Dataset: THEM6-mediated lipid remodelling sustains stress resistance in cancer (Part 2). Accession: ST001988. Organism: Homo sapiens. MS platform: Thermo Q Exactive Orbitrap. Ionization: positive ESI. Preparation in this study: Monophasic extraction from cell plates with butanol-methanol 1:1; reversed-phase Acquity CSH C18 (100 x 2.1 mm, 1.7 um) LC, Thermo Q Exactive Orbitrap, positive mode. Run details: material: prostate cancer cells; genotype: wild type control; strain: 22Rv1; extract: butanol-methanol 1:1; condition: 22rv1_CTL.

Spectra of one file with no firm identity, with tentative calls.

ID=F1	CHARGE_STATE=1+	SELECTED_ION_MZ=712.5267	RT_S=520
56.018(9)
81.070(11) "C6H9+"
191.180(13) "C14H23+"
210.205(11)
334.355(16)
349.273(100) "C22H37O3+"
364.261(60) "C18H39NO4P+"
466.847(12)
Tentative composition C40H75NO7P+. Another ion of the same compound would help confirm this. Estimated probability 0.57.

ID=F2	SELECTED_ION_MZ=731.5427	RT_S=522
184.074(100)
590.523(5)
Composition C40H77NO8P+; not identified further. Class: Glycerophospholipids. What was isolated is the M+1 isotope of that ion. Estimated probability 0.96.

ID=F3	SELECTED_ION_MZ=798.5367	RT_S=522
86.097(4) "C5H12N+"
162.956(8) "C2H5KO4P+"
184.074(100)
Ion C42H82KNO8P+, likely [M+K]+ of C42H82NO8P; structure open. Class: Glycerophospholipids. Estimated probability 0.87.

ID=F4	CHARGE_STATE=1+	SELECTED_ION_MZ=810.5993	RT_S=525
86.096(2)
184.074(100) "C5H15NO4P+"
810.600(3) "C46H85NO8P+ precursor"
Ion C46H85NO8P+, likely [M+H]+ of C46H84NO8P; structure open. Estimated probability 0.82.

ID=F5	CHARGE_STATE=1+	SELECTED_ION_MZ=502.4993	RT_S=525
54.008(4)
264.269(100) "C18H34N+"
462.061(5)
502.497(7) "C34H64NO+ precursor"
Tentative composition C34H64NO+. Estimated probability 0.82.

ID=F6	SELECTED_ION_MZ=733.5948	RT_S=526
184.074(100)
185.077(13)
Probably PC O-33:1, C41H82NO7P, as [M+H]+. What was isolated is the M+1 isotope of that ion. Estimated probability 0.86.

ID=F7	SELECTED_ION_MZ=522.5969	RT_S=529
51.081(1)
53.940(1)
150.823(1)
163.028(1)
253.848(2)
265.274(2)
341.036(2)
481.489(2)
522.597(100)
Tentative composition C36H76N+.

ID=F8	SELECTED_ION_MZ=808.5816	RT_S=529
86.097(25) "C5H12N+"
146.982(90) "C2H5NaO4P+"
184.073(3)
467.253(3)
603.536(26)
625.517(100)
749.510(55) "C41H75NaO8P+ (loss of C3H9N)"
750.508(2)
808.583(43) "C44H84NNaO8P+ precursor"
Tentative composition C44H84NNaO8P+. Class: Glycerophospholipids. Estimated probability 0.77.

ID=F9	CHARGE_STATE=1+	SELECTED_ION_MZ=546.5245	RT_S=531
87.946(2)
228.947(2)
250.253(5) "C17H32N+"
262.253(100) "C18H32N+"
264.268(4) "C18H34N+"
280.264(17) "C18H34NO+"
327.669(2)
514.695(2)
546.523(5) "C36H68NO2+ precursor"
Tentatively the lipid Cer 36:2;O2 (C36H69NO3, [M+H-H2O]+). Estimated probability 0.63.

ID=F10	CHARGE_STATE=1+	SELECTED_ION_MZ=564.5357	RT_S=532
250.254(9) "C17H32N+"
262.253(100) "C18H32N+"
264.270(3)
280.263(17) "C18H34NO+"
402.198(3)
448.940(2)
528.509(3)
546.525(11) "C36H68NO2+ (loss of H2O)"
Tentatively the lipid Cer 36:2;O2 (C36H69NO3, [M+H]+). Estimated probability 0.65.

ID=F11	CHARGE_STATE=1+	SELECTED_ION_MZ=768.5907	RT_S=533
184.074(100) "C5H15NO4P+"
339.290(3)
627.534(10) "C41H71O4+"
768.586(3) "C44H83NO7P+ precursor"
Ion C44H83NO7P+, likely [M+H]+ of C44H82NO7P; structure open. Class: Glycerophospholipids. Estimated probability 0.86.

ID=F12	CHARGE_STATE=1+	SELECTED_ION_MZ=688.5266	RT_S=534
81.070(6) "C6H9+"
83.086(4)
89.060(24)
95.085(6) "C7H11+"
97.101(4) "C7H13+"
121.101(5) "C9H13+"
133.086(20)
133.876(4)
135.117(6) "C10H15+"
177.112(5)
251.237(4) "C17H31O+"
266.284(5) "C18H36N+"
311.259(29) "C19H35O3+"
325.274(100) "C20H37O3+"
339.290(43) "C21H39O3+"
350.244(5) "C17H37NO4P+"
364.260(23) "C18H39NO4P+"
520.743(4)
Tentative composition C38H75NO7P+. Estimated probability 0.65.

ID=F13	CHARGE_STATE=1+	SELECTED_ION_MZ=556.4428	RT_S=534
59.910(7)
59.966(7)
77.914(8)
78.937(8)
89.060(79) "C4H9O2+"
133.086(100) "C6H13O3+"
177.112(45) "C8H17O4+"
201.901(9)
371.228(57) "C16H35O9+"
386.397(10)
420.699(9)
456.281(11)
513.780(9)
Likely Octaethylene glycol monododecyl ether, CCCCCCCCCCCCOCCOCCOCCOCCOCCOCCOCCOCCO or a close isomer (C28H58O9, [M+NH4]+). Class: Organooxygen compounds. Estimated probability 0.74.
Structure candidates for C28H58O9 [M+NH4]+, most likely first: Octaethylene glycol monododecyl ether, CCCCCCCCCCCCOCCOCCOCCOCCOCCOCCOCCOCCO: 0.74; not listed: 0.26

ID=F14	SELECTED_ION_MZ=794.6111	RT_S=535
86.097(6) "C5H12N+"
132.139(37) "C7H18NO+"
184.074(100) "C5H15NO4P+"
Ion C46H85NO7P+, likely [M+H]+ of C46H84NO7P; structure open. Class: Glycerophospholipids. Estimated probability 0.97.

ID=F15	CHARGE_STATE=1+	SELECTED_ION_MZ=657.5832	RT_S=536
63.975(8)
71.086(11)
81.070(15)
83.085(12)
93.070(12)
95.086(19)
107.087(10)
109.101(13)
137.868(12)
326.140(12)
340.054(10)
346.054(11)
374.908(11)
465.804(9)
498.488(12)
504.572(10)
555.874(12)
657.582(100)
Tentative composition C43H77O4+.

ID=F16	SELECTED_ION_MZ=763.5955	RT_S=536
102.128(7) "C6H16N+"
184.073(100) "C5H15NO4P+"
185.077(34)
186.078(22)
Tentative composition C41H84N2O8P+. Estimated probability 0.68.

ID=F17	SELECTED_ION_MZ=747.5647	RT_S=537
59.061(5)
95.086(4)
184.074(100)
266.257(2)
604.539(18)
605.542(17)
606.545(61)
Precursor loses C2H8NO4P to 606.545. Formula candidates: C40H80N2O8P+, score 0.74. If right, neutral C40H79N2O8P, [M+H]+. Under C40H80N2O8P+: assigned ions: 606.545 C38H72NO4+, 184.074 C5H15NO4P+, 59.061 C2H7N2+.

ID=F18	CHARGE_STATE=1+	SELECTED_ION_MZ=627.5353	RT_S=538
57.070(12) "C4H9+"
67.055(9) "C5H7+"
69.070(15) "C5H9+"
71.086(23) "C5H11+"
79.054(14) "C6H7+"
81.070(16) "C6H9+"
83.086(14) "C6H11+"
85.101(16) "C6H13+"
91.054(17) "C7H7+"
95.086(30) "C7H11+"
97.102(7) "C7H13+"
105.070(7) "C8H9+"
109.101(21) "C8H13+"
119.086(18) "C9H11+"
133.101(8) "C10H13+"
203.180(15) "C15H23+"
341.305(100) "C21H41O3+"
627.537(66) "C41H71O4+ precursor"
Ion C41H71O4+, likely [M+H-H2O]+ of C41H72O5; structure open. Estimated probability 0.78.

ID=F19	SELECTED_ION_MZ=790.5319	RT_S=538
95.086(3)
109.101(2)
120.966(23)
145.998(3)
164.008(71) "C2H8NNaO4P+"
184.074(92)
185.077(23)
186.078(27)
187.081(2)
341.304(4)
518.738(2)
605.550(40)
627.536(11)
627.855(2)
649.517(100) "C41H70NaO4+"
667.524(4)
747.493(34) "C41H73NaO8P+ (loss of C2H5N)"
790.534(31) "C43H78NNaO8P+ precursor"
Tentative composition C43H78NNaO8P+. Estimated probability 0.30.

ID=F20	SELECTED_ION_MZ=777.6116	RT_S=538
116.144(12) "C7H18N+"
184.073(100) "C5H15NO4P+"
185.077(34)
186.078(25)
777.609(4) "C42H86N2O8P+ precursor"
Tentative composition C42H86N2O8P+. Another ion of the same compound would help confirm this. Estimated probability 0.87.

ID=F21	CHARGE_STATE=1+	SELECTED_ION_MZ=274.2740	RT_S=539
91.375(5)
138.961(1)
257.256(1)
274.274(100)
Composition C16H36NO2+; not identified further. A better scan would help confirm this.

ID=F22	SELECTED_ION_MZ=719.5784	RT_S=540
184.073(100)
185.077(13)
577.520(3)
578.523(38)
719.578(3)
[M+H]+ of PC O-32:1, C40H80NO7P. What was isolated is the M+1 isotope of that ion. Estimated probability 0.91.

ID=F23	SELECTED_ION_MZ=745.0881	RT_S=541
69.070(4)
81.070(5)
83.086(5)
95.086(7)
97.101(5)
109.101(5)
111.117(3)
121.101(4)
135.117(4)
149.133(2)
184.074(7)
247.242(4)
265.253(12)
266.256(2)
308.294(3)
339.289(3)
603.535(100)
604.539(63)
Low-mass fragments fit 97.101 C7H13+, 95.086 C7H11+, 83.086 C6H11+, 81.070 C6H9+.

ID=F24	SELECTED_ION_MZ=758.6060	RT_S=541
184.073(100) "C5H15NO4P+"
603.535(18) "C39H71O4+"
Tentative composition C43H85NO7P+.

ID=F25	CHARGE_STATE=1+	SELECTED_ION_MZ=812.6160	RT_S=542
86.096(2)
184.074(100) "C5H15NO4P+"
812.620(2) "C46H87NO8P+ precursor"
Ion C46H87NO8P+, likely [M+H]+ of C46H86NO8P; structure open. Class: Glycerophospholipids. Estimated probability 0.89.
